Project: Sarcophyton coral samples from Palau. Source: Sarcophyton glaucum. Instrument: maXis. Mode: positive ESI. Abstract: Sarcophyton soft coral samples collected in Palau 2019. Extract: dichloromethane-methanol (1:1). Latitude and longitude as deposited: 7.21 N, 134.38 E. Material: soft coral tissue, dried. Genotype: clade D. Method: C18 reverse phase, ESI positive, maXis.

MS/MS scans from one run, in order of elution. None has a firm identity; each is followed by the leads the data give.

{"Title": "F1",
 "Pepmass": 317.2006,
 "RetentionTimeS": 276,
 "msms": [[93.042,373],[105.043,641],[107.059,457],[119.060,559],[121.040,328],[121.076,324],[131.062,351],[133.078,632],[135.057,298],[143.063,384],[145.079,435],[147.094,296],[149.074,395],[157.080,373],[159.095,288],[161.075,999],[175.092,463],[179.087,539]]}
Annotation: Low-mass fragments fit 119.060 C7H7N2+.

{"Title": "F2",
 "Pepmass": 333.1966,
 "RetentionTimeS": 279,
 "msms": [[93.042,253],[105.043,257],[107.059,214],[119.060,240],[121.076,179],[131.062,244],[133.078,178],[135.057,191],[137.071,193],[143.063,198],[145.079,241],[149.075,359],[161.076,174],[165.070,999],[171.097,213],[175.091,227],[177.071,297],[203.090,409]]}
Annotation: Low-mass fragments fit 165.070 C13H9+, 137.071 C7H9N2O+.

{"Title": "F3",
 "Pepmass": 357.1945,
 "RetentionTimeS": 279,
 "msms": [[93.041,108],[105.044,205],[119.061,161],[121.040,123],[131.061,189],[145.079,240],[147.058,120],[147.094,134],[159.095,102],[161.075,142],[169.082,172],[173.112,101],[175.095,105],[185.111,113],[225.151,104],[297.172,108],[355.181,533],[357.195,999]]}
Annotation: Mass differences fit C2H4O2 to 297.172, C5H8O4 to 225.151. Low-mass fragments fit 119.061 C7H7N2+.

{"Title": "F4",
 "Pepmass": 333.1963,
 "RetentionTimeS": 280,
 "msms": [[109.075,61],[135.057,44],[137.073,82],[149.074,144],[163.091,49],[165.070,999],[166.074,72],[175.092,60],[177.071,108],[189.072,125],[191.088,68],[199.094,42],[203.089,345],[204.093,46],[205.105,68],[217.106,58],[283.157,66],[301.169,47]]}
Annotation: Low-mass fragments fit 165.070 C13H9+. Ranked ion formulas (unconfirmed): C14H29N4O3S+ (58% of fragment height).

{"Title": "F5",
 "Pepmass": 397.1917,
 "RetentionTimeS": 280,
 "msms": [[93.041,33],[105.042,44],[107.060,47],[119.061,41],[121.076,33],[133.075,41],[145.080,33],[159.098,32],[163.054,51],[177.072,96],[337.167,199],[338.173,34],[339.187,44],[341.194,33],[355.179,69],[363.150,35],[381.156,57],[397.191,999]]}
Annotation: Mass differences fit C2H2O to 355.179. Low-mass fragments fit 119.061 C7H7N2+, 107.060 C6H7N2+.

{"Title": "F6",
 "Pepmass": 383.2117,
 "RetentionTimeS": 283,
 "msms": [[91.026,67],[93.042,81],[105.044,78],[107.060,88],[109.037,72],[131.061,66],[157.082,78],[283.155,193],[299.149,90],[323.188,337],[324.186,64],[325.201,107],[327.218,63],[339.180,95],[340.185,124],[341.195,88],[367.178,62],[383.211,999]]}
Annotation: Low-mass fragments fit 107.060 C6H7N2+.

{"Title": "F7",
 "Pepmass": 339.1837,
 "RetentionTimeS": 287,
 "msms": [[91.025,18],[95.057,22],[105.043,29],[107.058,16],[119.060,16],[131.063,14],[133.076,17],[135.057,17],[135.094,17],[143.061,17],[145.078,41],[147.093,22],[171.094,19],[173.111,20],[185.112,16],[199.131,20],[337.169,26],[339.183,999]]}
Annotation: Low-mass fragments fit 119.060 C7H7N2+.

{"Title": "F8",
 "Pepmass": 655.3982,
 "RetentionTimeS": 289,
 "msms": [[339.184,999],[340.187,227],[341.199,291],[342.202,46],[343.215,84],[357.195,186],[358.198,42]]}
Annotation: Best ion formula, uncertain: C40H56NaO6+. Much of the strong signal is not assigned to this ion.
